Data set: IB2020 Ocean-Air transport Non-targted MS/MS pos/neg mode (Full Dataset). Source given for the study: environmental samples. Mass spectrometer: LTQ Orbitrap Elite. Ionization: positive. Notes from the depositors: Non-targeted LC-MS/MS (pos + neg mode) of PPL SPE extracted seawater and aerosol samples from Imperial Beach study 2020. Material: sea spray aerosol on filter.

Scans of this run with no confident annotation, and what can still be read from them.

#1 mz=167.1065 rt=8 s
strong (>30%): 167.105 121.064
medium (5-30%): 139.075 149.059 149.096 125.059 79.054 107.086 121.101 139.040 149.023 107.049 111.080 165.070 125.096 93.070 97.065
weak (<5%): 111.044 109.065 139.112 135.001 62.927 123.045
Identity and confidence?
Likely formula C10H14O2 ([M+H]+, ion C10H15O2+). (p = 0.83).
Annotated peaks: 79.054: C6H7+; 93.070: C7H9+; 97.065: C6H9O+; 107.049: C7H7O+; 107.086: C8H11+; 109.065: C7H9O+; 111.044: C6H7O2+; 111.080: C7H11O+; 121.064: C8H9O+; 121.101: C9H13+; 123.045: C7H7O2+; 125.059: C7H9O2+; 125.096: C8H13O+; 139.075: C8H11O2+; 139.112: C9H15O+; 149.096: C10H13O+; 167.105: C10H15O2+ (precursor)

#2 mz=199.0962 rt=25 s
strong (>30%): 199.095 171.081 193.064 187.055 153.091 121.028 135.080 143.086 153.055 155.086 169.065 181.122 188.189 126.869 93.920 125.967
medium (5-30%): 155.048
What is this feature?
Tentative composition C10H15O4+. This ion alone may not settle the call.

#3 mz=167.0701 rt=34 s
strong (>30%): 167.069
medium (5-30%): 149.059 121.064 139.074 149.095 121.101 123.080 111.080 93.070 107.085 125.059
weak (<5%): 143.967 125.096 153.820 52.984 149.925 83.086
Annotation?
Likely formula C9H10O3 ([M+H]+, ion C9H11O3+). (p = 0.77).
Chance of each structure for C9H10O3 [M+H]+: 3-(4-hydroxyphenyl)propionic acid, O=C(O)CCc1ccc(O)cc1 (16%); 2-(4-hydroxyphenyl)propionic acid, CC(C(=O)O)c1ccc(O)cc1 (5%); Paeonol, COc1ccc(C(C)=O)c(O)c1 (3%); not listed (76%)
Annotated peaks: 83.086: C6H11+; 93.070: C7H9+; 111.080: C7H11O+; 121.064: C8H9O+; 123.080: C8H11O+; 125.059: C7H9O2+; 139.074: C8H11O2+; 149.059: C9H9O2+; 167.069: C9H11O3+ (precursor)

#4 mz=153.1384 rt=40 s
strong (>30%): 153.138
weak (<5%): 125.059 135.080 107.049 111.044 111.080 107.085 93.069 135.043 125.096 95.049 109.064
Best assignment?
Tentative composition C9H17N2+. The call may need more than this one scan.

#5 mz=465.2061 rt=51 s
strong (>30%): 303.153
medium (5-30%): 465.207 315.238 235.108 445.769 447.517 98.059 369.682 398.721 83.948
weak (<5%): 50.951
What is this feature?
Mass differences fit C6H10O5 to 303.153. Fragments with one fitting formula: 98.059 C5H8NO+.

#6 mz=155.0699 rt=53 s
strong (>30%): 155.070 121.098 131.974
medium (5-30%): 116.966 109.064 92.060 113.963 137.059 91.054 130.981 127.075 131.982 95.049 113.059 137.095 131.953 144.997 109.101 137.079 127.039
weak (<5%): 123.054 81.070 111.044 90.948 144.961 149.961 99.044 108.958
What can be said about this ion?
Likely formula C8H10O3 ([M+H]+, ion C8H11O3+).

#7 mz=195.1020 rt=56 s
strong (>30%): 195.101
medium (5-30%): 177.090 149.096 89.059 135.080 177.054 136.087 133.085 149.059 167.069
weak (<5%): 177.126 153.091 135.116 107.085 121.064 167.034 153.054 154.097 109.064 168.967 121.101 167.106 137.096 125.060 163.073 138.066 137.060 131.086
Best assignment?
Mass differences fit H2O to 177.090, C2H2O to 153.091, CH2O2 to 149.096, C2H4O2 to 135.080. Fragments with one fitting formula: 167.106 C10H15O2+, 153.091 C9H13O2+, 153.054 C8H9O3+, 149.096 C10H13O+, 137.096 C9H13O+, 136.087 C7H10N3+, 135.116 C10H15+, 135.080 C9H11O+, 125.060 C7H9O2+, 121.101 C9H13+, 121.064 C8H9O+, 109.064 C7H9O+, 107.085 C8H11+, 89.059 C4H9O2+.

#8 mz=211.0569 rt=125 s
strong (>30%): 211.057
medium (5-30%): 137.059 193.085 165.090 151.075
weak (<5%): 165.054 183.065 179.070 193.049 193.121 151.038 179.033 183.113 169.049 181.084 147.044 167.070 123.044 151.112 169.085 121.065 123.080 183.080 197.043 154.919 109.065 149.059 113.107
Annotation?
Fragments with one fitting formula: 169.049 C8H9O4+, 109.065 C7H9O+.

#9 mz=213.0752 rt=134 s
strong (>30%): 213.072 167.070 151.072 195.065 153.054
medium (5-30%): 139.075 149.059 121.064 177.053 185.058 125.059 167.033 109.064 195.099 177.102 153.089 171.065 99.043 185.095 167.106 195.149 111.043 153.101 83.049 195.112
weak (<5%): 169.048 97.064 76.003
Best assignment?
Mass differences fit H2O to 195.065, CH2O2 to 167.070, C2H4O2 to 153.054, C2H2O3 to 139.075. Fragments with one fitting formula: 171.065 C8H11O4+, 167.070 C9H11O3+, 153.054 C8H9O3+, 139.075 C8H11O2+, 125.059 C7H9O2+, 121.064 C8H9O+, 111.043 C6H7O2+, 109.064 C7H9O+, 99.043 C5H7O2+, 97.064 C6H9O+, 83.049 C5H7O+.

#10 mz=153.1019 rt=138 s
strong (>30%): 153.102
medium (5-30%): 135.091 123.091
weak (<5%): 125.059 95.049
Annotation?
Likely formula C8H12N2O ([M+H]+, ion C8H13N2O+). (p = 0.89).
Chance of each structure for C8H12N2O [M+H]+: CCc1nc(CO)cnc1C (in silico) (7%); CCc1cnc(CCO)cn1 (in silico) (3%); CCc1cncc(CCO)n1 (in silico) (3%); not listed (87%)
Annotated peaks: 95.049: C6H7O+; 123.091: C7H11N2+; 135.091: C8H11N2+; 153.102: C8H13N2O+ (precursor)

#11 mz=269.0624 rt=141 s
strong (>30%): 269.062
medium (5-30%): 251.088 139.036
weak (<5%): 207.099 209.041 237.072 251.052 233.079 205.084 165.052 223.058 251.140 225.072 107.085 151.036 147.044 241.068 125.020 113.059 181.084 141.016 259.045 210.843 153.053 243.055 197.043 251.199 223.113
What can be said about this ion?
Likely formula C10H14O7 ([M+Na]+, ion C10H14NaO7+). (p = 0.79).
Annotated peaks: 107.085: C8H11+; 113.059: C6H9O2+; 125.020: C4H6NaO3+; 139.036: C5H8NaO3+; 141.016: C4H6NaO4+; 147.044: C9H7O2+; 151.036: C6H8NaO3+; 153.053: C8H9O3+; 165.052: C7H10NaO3+; 197.043: C9H9O5+; 209.041: C8H10NaO5+; 225.072: C9H14NaO5+; 241.068: C9H14NaO6+; 251.052: C10H12NaO6+; 269.062: C10H14NaO7+ (precursor)

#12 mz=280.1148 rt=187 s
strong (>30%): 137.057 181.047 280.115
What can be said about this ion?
Likely formula C12H19NO5 ([M+Na]+, ion C12H19NNaO5+). (p = 0.76).
Annotated peaks: 137.057: C6H10NaO2+; 181.047: C7H10NaO4+; 280.115: C12H19NNaO5+ (precursor)

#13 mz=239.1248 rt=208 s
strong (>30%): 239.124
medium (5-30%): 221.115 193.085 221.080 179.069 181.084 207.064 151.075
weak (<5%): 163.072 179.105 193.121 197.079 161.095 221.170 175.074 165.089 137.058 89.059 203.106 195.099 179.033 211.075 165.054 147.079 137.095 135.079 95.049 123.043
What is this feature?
Tentative composition C11H20NaO4+. The call may need more than this one scan.

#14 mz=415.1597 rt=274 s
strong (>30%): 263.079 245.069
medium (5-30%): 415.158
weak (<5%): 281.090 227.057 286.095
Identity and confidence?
Reads as metal adduct ion. (p = 0.54)

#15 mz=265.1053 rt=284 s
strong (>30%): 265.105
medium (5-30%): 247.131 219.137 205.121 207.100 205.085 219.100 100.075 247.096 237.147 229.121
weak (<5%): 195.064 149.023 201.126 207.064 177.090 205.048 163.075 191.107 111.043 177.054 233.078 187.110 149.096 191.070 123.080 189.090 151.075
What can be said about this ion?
Mass differences fit CH4O to 233.078, CH2O2 to 219.100, C2H4O2 to 205.085. Fragments with one fitting formula: 149.096 C10H13O+, 149.023 C8H5O3+, 123.080 C8H11O+, 111.043 C6H7O2+, 100.075 C5H10NO+.

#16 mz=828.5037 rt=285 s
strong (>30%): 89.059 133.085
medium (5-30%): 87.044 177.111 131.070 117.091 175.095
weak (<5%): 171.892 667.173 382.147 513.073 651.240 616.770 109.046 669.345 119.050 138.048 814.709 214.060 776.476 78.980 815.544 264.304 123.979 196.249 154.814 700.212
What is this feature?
Fragments with one fitting formula: 133.085 C6H13O3+, 131.070 C6H11O3+, 89.059 C4H9O2+, 87.044 C4H7O2+.

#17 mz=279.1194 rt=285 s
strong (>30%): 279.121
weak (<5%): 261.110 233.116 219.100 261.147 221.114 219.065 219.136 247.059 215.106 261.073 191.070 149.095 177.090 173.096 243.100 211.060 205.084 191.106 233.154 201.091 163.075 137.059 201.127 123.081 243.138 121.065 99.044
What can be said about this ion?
Ion formula C13H20NaO5+; adduct and structure open. This ion alone may not settle the call.

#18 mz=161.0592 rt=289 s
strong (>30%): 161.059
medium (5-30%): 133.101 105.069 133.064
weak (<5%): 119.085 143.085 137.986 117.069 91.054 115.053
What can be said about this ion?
Ion formula C10H9O2+; adduct and structure open. (p = 1.00).
Annotated peaks: 91.054: C7H7+; 105.069: C8H9+; 115.053: C9H7+; 117.069: C9H9+; 133.064: C9H9O+; 161.059: C10H9O2+ (precursor)

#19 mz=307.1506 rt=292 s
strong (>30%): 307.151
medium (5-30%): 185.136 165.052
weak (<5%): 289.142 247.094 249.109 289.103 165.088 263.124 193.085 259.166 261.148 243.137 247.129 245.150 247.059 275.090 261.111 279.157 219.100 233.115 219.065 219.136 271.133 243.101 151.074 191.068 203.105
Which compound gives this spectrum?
Tentative composition C15H24NaO5+.
